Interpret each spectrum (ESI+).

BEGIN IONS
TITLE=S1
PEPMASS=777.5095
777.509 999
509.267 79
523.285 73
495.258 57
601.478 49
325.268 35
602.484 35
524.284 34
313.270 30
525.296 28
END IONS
Losses from the precursor: C6H8O6 to 601.478. Elutes at 10.4 min.

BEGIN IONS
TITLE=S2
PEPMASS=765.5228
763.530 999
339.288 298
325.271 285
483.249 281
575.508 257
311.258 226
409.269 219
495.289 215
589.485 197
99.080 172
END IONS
Losses from the precursor: C6H8O6 to 589.485. Elutes at 10.6 min.

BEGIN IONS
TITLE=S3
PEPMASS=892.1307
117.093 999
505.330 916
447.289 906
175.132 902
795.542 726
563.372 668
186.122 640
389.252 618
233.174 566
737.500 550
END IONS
Fragments with one fitting formula: 117.093 C6H13O2+. Elutes at 10.7 min.

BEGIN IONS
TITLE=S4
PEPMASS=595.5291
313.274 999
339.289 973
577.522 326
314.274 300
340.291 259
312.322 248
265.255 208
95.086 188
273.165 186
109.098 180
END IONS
Ion formula probably C37H71O5+. Elutes at 10.7 min.
Annotated peaks: 95.086 C7H11+; 265.255 C18H33O+; 313.274 C19H37O3+; 339.289 C21H39O3+; 577.522 C37H69O4+

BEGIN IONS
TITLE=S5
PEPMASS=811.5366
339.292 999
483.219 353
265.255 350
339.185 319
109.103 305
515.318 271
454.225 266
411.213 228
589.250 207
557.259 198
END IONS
Fragments with one fitting formula: 109.103 C8H13+. Elutes at 11.2 min.

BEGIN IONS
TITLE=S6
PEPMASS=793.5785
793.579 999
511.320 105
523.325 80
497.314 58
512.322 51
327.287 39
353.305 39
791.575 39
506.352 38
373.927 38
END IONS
Not annotated. Elutes at 11.9 min.

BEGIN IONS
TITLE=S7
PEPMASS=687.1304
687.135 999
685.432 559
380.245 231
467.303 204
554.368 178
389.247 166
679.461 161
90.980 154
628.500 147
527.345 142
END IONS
Unknown. Elutes at 12.0 min.

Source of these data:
Source given for the study: environmental samples
Acquired on: maXis
Preparation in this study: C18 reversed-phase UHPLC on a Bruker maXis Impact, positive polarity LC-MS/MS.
Material: bacterial isolate
Setting: cave
Study: Cave Bacteria Metabolic Profiling
Accession: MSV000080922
